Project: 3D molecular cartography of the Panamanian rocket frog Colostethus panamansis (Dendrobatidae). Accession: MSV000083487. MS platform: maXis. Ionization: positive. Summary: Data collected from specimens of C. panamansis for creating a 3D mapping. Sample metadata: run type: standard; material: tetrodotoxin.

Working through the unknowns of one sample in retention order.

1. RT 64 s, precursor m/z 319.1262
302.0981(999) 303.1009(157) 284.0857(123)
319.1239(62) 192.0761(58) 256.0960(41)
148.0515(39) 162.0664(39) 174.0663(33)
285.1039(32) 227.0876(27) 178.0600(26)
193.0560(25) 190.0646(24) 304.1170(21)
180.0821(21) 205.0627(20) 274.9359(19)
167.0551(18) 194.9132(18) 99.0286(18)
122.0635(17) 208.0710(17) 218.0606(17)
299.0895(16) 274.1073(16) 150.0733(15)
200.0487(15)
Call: Precursor loses NH3 to 302.0981. Formula candidates: C17H17F2N2O2+ (82% of fragment height). Top candidate: [M+H]+ of C17H16F2N2O2. Assuming C17H17F2N2O2+: main product ions: 302.0981 C17H14F2NO2+, 284.0857 C17H12F2NO+, 256.0960 C16H12F2N+.

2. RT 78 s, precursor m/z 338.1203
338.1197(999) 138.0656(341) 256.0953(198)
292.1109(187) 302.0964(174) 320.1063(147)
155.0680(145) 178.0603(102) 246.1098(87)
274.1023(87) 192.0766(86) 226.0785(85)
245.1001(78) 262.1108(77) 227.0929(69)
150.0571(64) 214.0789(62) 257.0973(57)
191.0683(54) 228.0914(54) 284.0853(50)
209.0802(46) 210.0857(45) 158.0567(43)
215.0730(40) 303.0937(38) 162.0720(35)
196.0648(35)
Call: Precursor loses 2 H2O to 302.0964, CH2O2 + H2O to 274.1023, C5H7NO3 to 209.0802, C6H12O6 to 158.0567. Formula candidates: C15H20N3O4S+ (100% of fragment height).

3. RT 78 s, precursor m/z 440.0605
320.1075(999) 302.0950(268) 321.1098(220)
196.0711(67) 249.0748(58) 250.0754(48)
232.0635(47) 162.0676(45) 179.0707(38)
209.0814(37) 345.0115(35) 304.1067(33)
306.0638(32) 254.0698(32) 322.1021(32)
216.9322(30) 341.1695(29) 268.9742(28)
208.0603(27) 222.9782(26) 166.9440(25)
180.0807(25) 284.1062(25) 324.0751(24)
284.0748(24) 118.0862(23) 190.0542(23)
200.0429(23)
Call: Formula candidates: C17H18N3O7S2+ (97% of fragment height).
